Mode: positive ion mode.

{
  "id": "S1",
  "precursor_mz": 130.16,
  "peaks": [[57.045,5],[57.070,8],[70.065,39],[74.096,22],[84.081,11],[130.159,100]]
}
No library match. No confident formula. Small ions: 74.096 C4H12N+, 57.070 C4H9+. Observed at 11.0 min.

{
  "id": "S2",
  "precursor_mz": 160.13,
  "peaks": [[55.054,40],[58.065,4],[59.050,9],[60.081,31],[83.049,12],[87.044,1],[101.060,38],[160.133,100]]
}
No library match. No confident formula. Observed at 11.1 min.

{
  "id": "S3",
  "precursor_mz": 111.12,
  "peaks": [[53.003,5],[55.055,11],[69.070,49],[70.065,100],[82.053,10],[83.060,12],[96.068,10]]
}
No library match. No confident formula. Observed at 11.1 min.

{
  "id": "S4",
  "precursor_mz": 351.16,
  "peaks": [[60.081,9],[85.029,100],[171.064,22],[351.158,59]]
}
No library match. No confident formula. Small ions: 85.029 C4H5O2+, 60.081 C3H10N+. Possible markers: 85.029 (the acylcarnitine marker). Observed at 11.1 min.

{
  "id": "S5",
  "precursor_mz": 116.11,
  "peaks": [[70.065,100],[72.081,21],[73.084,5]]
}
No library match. No confident formula. Observed at 11.1 min.

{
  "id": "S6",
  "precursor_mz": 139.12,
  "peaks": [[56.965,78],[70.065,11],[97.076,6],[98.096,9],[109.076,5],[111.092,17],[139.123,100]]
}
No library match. No confident formula. Observed at 11.1 min.

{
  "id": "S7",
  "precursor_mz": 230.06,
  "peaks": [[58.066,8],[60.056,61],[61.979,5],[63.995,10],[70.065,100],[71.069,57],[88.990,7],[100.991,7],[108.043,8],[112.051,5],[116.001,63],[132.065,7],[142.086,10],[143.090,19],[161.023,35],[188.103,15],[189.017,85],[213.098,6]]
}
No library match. No confident formula. Small ions: 142.086 C7H12NO2+, 70.065 C4H8N+, 58.066 C3H8N+. Possible markers: 70.065 (proline immonium). Observed at 11.1 min.

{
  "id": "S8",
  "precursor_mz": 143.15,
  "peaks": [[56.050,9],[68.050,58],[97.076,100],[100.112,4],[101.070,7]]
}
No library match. No confident formula. Observed at 11.1 min.

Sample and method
Source: Homo sapiens
Instrument: Q Exactive
Preparation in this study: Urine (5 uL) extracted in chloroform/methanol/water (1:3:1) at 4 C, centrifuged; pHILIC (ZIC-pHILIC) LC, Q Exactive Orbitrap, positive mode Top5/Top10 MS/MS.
Sample metadata: smoking: NonSmoker; method: pHILIC, Q Exactive, positive mode MS/MS; clinical group: resistant hypertension patients; material: urine; extract: chloroform/methanol/water (1:3:1)
Study: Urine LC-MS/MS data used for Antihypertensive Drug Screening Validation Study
